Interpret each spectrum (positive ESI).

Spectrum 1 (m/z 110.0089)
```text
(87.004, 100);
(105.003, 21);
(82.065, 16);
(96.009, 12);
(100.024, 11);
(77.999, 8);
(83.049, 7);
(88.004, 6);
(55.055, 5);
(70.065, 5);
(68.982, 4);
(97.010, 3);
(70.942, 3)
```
Reads as magnesium adduct ion (MgC3H4NO2+). Observed at 9 s.

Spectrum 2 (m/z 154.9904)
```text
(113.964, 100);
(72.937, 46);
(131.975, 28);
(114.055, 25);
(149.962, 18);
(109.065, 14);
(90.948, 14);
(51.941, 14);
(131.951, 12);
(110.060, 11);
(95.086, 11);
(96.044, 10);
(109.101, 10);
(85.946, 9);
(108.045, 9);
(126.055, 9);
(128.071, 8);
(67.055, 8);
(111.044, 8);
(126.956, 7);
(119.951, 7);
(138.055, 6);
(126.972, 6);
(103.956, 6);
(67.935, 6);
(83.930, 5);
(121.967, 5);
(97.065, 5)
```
Reads as iron adduct ion (FeC4H7N2O+). Observed at 10 s.

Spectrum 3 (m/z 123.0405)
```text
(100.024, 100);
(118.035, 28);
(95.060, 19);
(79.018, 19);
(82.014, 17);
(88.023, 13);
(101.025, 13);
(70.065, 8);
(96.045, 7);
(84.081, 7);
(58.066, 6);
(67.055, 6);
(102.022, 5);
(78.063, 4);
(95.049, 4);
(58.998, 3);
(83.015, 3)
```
Reads as magnesium adduct ion (MgC4H7N2O+). Observed at 13 s.

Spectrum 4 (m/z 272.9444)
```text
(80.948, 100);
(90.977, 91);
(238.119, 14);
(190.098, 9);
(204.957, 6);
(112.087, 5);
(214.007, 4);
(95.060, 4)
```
Reads as inorganic or metal-containing ion. This scan alone may not settle the call. Observed at 13 s.

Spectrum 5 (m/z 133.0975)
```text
(70.065, 100) C4H8N+;
(116.071, 47) C5H10NO2+;
(74.024, 34) C2H4NO2+;
(90.055, 29) C3H8NO2+;
(88.039, 14) C3H6NO2+;
(102.091, 12);
(87.055, 11) C3H7N2O+;
(115.087, 9) C5H11N2O+;
(86.060, 6) C4H8NO+;
(71.069, 5);
(116.034, 4);
(91.058, 3)
```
Likely Ornithine, NCCCC(N)C(=O)O (C5H12N2O2, [M+H]+). Likely class: Carboxylic acids and derivatives. Observed at 14 s.
Candidates for C5H12N2O2 [M+H]+, with the chance of each: Ornithine, NCCCC(N)C(=O)O 0.77; not listed 0.23

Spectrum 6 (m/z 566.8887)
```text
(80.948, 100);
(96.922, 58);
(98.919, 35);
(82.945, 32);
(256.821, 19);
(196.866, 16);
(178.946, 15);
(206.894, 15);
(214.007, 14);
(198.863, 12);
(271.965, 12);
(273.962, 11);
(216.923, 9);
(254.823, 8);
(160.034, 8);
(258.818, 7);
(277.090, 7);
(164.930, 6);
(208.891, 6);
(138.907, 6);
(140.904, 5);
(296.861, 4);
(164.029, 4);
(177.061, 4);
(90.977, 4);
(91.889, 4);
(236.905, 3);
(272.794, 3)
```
Reads as inorganic or metal-containing ion. Observed at 14 s.

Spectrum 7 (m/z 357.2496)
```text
(357.250, 100) C17H33N4O4+ (precursor);
(84.081, 28) C5H10N+;
(72.081, 26) C4H10N+;
(70.065, 19) C4H8N+;
(229.155, 18) C11H21N2O3+;
(142.087, 15) C7H12NO2+;
(124.076, 9) C7H10NO+;
(129.102, 7) C6H13N2O+;
(164.930, 7);
(178.946, 6);
(152.071, 5) C8H10NO2+;
(130.086, 4) C6H12NO2+;
(180.904, 4);
(109.029, 4) C6H5O2+;
(298.176, 4) C14H24N3O4+;
(170.081, 3) C8H12NO3+;
(241.029, 3);
(242.150, 3) C11H20N3O3+;
(80.948, 3);
(156.077, 3) C6H10N3O2+;
(116.071, 3) C5H10NO2+;
(110.071, 2) C5H8N3+;
(114.066, 2) C4H8N3O+;
(179.118, 2) C10H15N2O+;
(81.034, 2) C5H5O+;
(144.988, 2);
(230.158, 2);
(198.124, 2) C9H16N3O2+
```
Best ion formula, uncertain: C17H33N4O4+. This scan alone may not settle the call. Observed at 15 s.

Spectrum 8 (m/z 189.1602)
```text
(130.050, 100);
(60.081, 76) C3H10N+;
(84.081, 56) C5H10N+;
(126.092, 38) C7H12NO+;
(130.087, 31) C6H12NO2+;
(70.029, 24) C3H4NO+;
(76.040, 20) C2H6NO2+;
(145.061, 17);
(95.060, 16) C5H7N2+;
(72.081, 16) C4H10N+;
(85.029, 14) C4H5O2+;
(129.102, 13) C6H13N2O+;
(189.160, 12) C9H21N2O2+ (precursor);
(100.076, 9) C5H10NO+;
(74.024, 9) C2H4NO2+;
(144.102, 7) C7H14NO2+;
(96.044, 7) C5H6NO+;
(131.054, 6);
(102.055, 6) C4H8NO2+;
(172.097, 6);
(131.034, 5);
(173.030, 5);
(84.045, 5) C4H6NO+;
(88.039, 4);
(86.060, 4);
(127.087, 4);
(171.149, 3);
(87.044, 3)
```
Ion formula C9H21N2O2+; adduct and structure open. Observed at 15 s.

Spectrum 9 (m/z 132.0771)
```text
(90.055, 100) C3H8NO2+;
(70.065, 88);
(132.077, 64) C4H10N3O2+ (precursor);
(116.071, 43);
(74.024, 36) C2H4NO2+;
(86.060, 26);
(87.055, 17) C3H7N2O+;
(88.039, 13) C3H6NO2+;
(86.097, 10);
(115.087, 10);
(114.092, 8);
(68.050, 6);
(116.034, 4);
(90.903, 4);
(69.070, 4);
(91.058, 3)
```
Likely Creatine, CN(CC(=O)O)C(=N)N (C4H9N3O2, [M+H]+). Likely class: Carboxylic acids and derivatives. Observed at 17 s.
Candidates for C4H9N3O2 [M+H]+, with the chance of each: Creatine, CN(CC(=O)O)C(=N)N 0.84; not listed 0.16

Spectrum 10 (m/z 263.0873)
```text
(164.930, 100);
(130.050, 67) C5H8NO3+;
(70.029, 42) C3H4NO+;
(148.061, 40) C5H10NO4+;
(84.045, 33) C4H6NO+;
(84.081, 28) C5H10N+;
(102.055, 26) C4H8NO2+;
(80.948, 22);
(217.082, 21) C8H13N2O5+;
(263.087, 21) C9H15N2O7+ (precursor);
(142.948, 18);
(204.087, 15) C8H14NO5+;
(74.024, 13) C2H4NO2+;
(130.087, 13) C6H12NO2+;
(147.113, 12) C6H15N2O2+;
(88.039, 10) C3H6NO2+;
(182.045, 9) C8H8NO4+;
(244.897, 7);
(129.103, 7) C6H13N2O+;
(122.072, 7);
(132.077, 6);
(245.077, 6) C9H13N2O6+;
(199.108, 6);
(182.082, 5);
(228.050, 5) C9H10NO6+;
(245.113, 5);
(199.072, 5) C8H11N2O4+;
(200.092, 4)
```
Ion C9H15N2O7+, likely [M+H]+ of C9H14N2O7; structure open. Observed at 17 s.
Candidates for C9H14N2O7 [M+H]+, with the chance of each: beta-Asp-Glu, NC(CC(=O)NC(CCC(=O)O)C(=O)O)C(=O)O 0.20; Asp-Glu, NC(CC(=O)O)C(=O)NC(CCC(=O)O)C(=O)O 0.11; Glutamylaspartate, NC(CCC(=O)NC(CC(=O)O)C(=O)O)C(=O)O 0.04; not listed 0.65

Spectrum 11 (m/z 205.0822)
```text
(80.948, 100);
(90.055, 69) C3H8NO2+;
(159.077, 61) C6H11N2O3+;
(70.029, 54) C3H4NO+;
(74.024, 26) C2H4NO2+;
(205.082, 16) C7H13N2O5+ (precursor);
(84.081, 15) C5H10N+;
(85.029, 14) C4H5O2+;
(72.081, 14) C4H10N+;
(130.050, 12) C5H8NO3+;
(88.039, 12) C3H6NO2+;
(60.045, 10) C2H6NO+;
(102.055, 10) C4H8NO2+;
(142.050, 9) C6H8NO3+;
(84.045, 8) C4H6NO+;
(135.092, 8);
(141.066, 7) C6H9N2O2+;
(113.071, 7) C5H9N2O+;
(90.977, 6);
(60.081, 6) C3H10N+;
(170.045, 5) C7H8NO4+;
(124.040, 5) C6H6NO2+;
(70.065, 5) C4H8N+;
(76.040, 5) C2H6NO2+;
(187.072, 5) C7H11N2O4+;
(144.066, 5) C6H10NO3+;
(126.055, 4) C6H8NO2+;
(128.071, 4) C6H10NO2+
```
Ion C7H13N2O5+, likely [M+H]+ of C7H12N2O5; structure open. Observed at 17 s.
Candidates for C7H12N2O5 [M+H]+, with the chance of each: aspartylalanine, CC(NC(=O)C(N)CC(=O)O)C(=O)O 0.17; beta-aspartyl-alanine, CC(NC(=O)CC(N)C(=O)O)C(=O)O 0.14; not listed 0.69

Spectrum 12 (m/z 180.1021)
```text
(180.102, 100) C10H14NO2+ (precursor);
(84.081, 14) C5H10N+;
(86.097, 12);
(96.044, 11) C5H6NO+;
(137.046, 8);
(87.044, 8) C4H7O2+;
(136.076, 7) C8H10NO+;
(111.969, 6);
(159.013, 5);
(72.081, 4) C4H10N+;
(134.072, 4);
(70.065, 3) C4H8N+;
(123.080, 3);
(152.071, 3) C8H10NO2+;
(165.055, 3);
(69.034, 3) C4H5O+;
(86.060, 3) C4H8NO+;
(162.076, 3);
(92.078, 3);
(109.076, 2);
(85.029, 2) C4H5O2+;
(136.087, 2);
(123.044, 2) C7H7O2+;
(67.055, 2) C5H7+;
(116.084, 2);
(129.979, 2);
(139.964, 2);
(97.029, 2) C5H5O2+
```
Ion C10H14NO2+, likely [M+H]+ of C10H13NO2; structure open. Observed at 17 s.

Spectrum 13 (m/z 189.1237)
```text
(126.092, 100) C7H12NO+;
(84.081, 95) C5H10N+;
(130.050, 92) C5H8NO3+;
(60.081, 57) C3H10N+;
(130.087, 47) C6H12NO2+;
(95.060, 34) C5H7N2+;
(70.029, 32) C3H4NO+;
(72.081, 30) C4H10N+;
(76.040, 26) C2H6NO2+;
(145.061, 24) C5H9N2O3+;
(189.124, 21) C8H17N2O3+ (precursor);
(144.102, 20) C7H14NO2+;
(96.044, 14) C5H6NO+;
(129.103, 13) C6H13N2O+;
(84.045, 12) C4H6NO+;
(85.028, 12) C4H5O2+;
(128.071, 11) C6H10NO2+;
(100.076, 11) C5H10NO+;
(74.024, 10) C2H4NO2+;
(102.055, 8) C4H8NO2+;
(131.034, 8);
(172.097, 8) C8H14NO3+;
(127.095, 7);
(142.087, 6) C7H12NO2+;
(114.055, 6) C5H8NO2+;
(131.054, 6);
(88.039, 6) C3H6NO2+;
(87.044, 6) C4H7O2+
```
Ion C8H17N2O3+, likely [M+H]+ of C8H16N2O3; structure open. Likely class: Carboxylic acids and derivatives. Observed at 18 s.
Candidates for C8H16N2O3 [M+H]+, with the chance of each: N-alpha-acetyllysine, CC(=O)NC(CCCCN)C(=O)O 0.09; CC(C)NC(=O)CCC(N)C(=O)O 0.03; not listed 0.88

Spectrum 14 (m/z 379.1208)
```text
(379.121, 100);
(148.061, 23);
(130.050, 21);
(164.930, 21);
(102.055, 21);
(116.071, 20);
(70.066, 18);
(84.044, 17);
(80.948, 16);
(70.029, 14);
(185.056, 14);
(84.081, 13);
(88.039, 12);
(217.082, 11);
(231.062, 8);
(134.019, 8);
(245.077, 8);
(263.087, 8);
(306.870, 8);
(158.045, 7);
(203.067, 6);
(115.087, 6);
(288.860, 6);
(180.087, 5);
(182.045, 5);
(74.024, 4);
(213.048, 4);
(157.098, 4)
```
Fragments with one fitting formula: 130.050 C5H8NO3+, 116.071 C5H10NO2+, 115.087 C5H11N2O+, 102.055 C4H8NO2+, 88.039 C3H6NO2+, 84.081 C5H10N+, 84.044 C4H6NO+, 74.024 C2H4NO2+, 70.066 C4H8N+, 70.029 C3H4NO+. Possible markers: 84.081 (lysine or pipecolate immonium), 84.044 (glutamate or glutamine fragment), 70.066 (proline immonium). Observed at 18 s.

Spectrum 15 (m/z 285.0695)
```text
(70.065, 100) C4H8N+;
(285.070, 71) C9H14N2NaO7+ (precursor);
(189.087, 65) C7H13N2O4+;
(164.930, 54);
(180.113, 53);
(84.081, 44) C5H10N+;
(110.072, 39);
(227.103, 26);
(80.948, 22);
(86.060, 19) C4H8NO+;
(156.027, 19) C4H7NNaO4+;
(170.043, 18) C5H9NNaO4+;
(156.077, 18);
(198.124, 17);
(243.145, 17);
(169.095, 15) C6H14N2NaO2+;
(240.134, 15);
(93.055, 15) C3H9O3+;
(127.087, 14) C6H11N2O+;
(116.071, 14) C5H10NO2+;
(152.057, 14);
(181.098, 13);
(209.093, 13);
(130.087, 13) C6H12NO2+;
(152.032, 12) C5H7NNaO3+;
(75.044, 12) C3H7O2+;
(141.019, 11) C6H5O4+;
(114.066, 11)
```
Tentatively Asp-Glu, NC(CC(=O)O)C(=O)NC(CCC(=O)O)C(=O)O or a related isomer (C9H14N2O7, [M+Na]+). Observed at 18 s.

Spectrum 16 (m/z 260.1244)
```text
(84.081, 100) C5H10N+;
(260.124, 48) C10H18N3O5+ (precursor);
(213.124, 30);
(86.097, 22) C5H12N+;
(147.077, 19) C5H11N2O3+;
(130.087, 19) C6H12NO2+;
(130.050, 17) C5H8NO3+;
(129.102, 15) C6H13N2O+;
(147.113, 15) C6H15N2O2+;
(70.065, 15) C4H8N+;
(116.071, 10) C5H10NO2+;
(84.045, 8) C4H6NO+;
(195.113, 8);
(85.084, 7);
(72.081, 7) C4H10N+;
(197.092, 7) C9H13N2O3+;
(114.066, 6) C4H8N3O+;
(110.072, 6) C5H8N3+;
(70.029, 5) C3H4NO+;
(112.051, 5) C4H6N3O+;
(81.034, 5) C5H5O+;
(214.128, 5);
(85.029, 4) C4H5O2+;
(242.113, 4) C10H16N3O4+;
(199.108, 3);
(86.060, 3);
(214.118, 3);
(245.114, 3)
```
Ion C10H18N3O5+, likely [M+H]+ of C10H17N3O5; structure open. Likely class: Carboxylic acids and derivatives. This scan alone may not settle the call. Observed at 19 s.

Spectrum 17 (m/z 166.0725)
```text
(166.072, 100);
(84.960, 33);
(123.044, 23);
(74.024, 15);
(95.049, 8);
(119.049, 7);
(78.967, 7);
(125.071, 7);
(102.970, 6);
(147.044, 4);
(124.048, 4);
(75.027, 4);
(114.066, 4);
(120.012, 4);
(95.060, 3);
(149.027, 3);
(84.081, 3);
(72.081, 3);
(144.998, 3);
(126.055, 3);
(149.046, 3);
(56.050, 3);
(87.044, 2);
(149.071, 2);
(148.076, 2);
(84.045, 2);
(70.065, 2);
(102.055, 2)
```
Best ion formula, uncertain: C6H8N5O+. This spectrum alone may not be enough to confirm it. Observed at 20 s.

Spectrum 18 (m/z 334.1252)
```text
(86.097, 100) C5H12N+;
(72.081, 94) C4H10N+;
(217.082, 63) C8H13N2O5+;
(84.081, 53) C5H10N+;
(102.055, 40) C4H8NO2+;
(70.065, 36) C4H8N+;
(130.050, 33) C5H8NO3+;
(116.071, 29) C5H10NO2+;
(245.077, 26) C9H13N2O6+;
(84.044, 25) C4H6NO+;
(159.077, 19) C6H11N2O3+;
(182.045, 18) C8H8NO4+;
(70.029, 17) C3H4NO+;
(215.103, 17) C9H15N2O4+;
(221.077, 17) C7H13N2O6+;
(130.087, 17) C6H12NO2+;
(148.061, 15) C5H10NO4+;
(229.118, 15) C10H17N2O4+;
(88.039, 15) C3H6NO2+;
(120.066, 15) C4H10NO3+;
(187.108, 15) C8H15N2O3+;
(156.077, 14) C6H10N3O2+;
(201.124, 14) C9H17N2O3+;
(121.065, 14) C8H9O+;
(235.093, 13) C8H15N2O6+;
(90.055, 13) C3H8NO2+;
(110.072, 13) C5H8N3+;
(74.060, 11) C3H8NO+
```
Tentatively Asp-Ala-Glu, CC(NC(=O)C(N)CC(=O)O)C(=O)NC(CCC(=O)O)C(=O)O or a related isomer (C12H19N3O8, [M+H]+). Observed at 20 s.

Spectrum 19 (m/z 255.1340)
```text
(84.081, 100) C5H10N+;
(196.072, 91) C10H12O4+•;
(195.113, 69) C10H15N2O2+;
(210.088, 65);
(126.055, 55) C6H8NO2+;
(255.134, 54) C12H19N2O4+ (precursor);
(70.065, 50) C4H8N+;
(194.129, 39);
(130.087, 28) C6H12NO2+;
(114.066, 22);
(110.071, 19);
(80.948, 17);
(125.071, 16) C6H9N2O+;
(238.118, 16);
(72.081, 14) C4H10N+;
(86.096, 14) C5H12N+;
(167.118, 13) C9H15N2O+;
(85.028, 13) C4H5O2+;
(97.029, 10) C5H5O2+;
(116.071, 10) C5H10NO2+;
(210.113, 10) C11H16NO3+;
(142.098, 10);
(89.060, 10) C4H9O2+;
(156.077, 10);
(98.060, 9) C5H8NO+;
(165.139, 9) C10H17N2+;
(193.097, 9) C10H13N2O2+;
(195.132, 9)
```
Ion C12H19N2O4+, likely [M+H]+ of C12H18N2O4; structure open. Likely class: Carboxylic acids and derivatives. This scan alone may not settle the call. Observed at 20 s.
Candidates for C12H18N2O4 [M+H]+, with the chance of each: Pyridosine, Cc1cc(=O)c(O)cn1CCCCC(N)C(=O)O 0.30; Cc1c(O)c(=O)ccn1CCCCC(N)C(=O)O 0.06; NC(CCCC[n+]1cc([O-])cc(CO)c1)C(=O)O 0.05; Furosine, NC(CCCCNCC(=O)c1ccco1)C(=O)O 0.03; not listed 0.56

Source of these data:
Sample origin: Mus musculus
Instrument: Q Exactive
Study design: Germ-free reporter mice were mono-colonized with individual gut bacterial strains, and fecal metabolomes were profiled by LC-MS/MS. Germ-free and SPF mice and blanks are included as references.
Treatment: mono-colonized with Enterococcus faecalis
Material: feces
Dataset: Mono-Colonized GF Reporter Mice
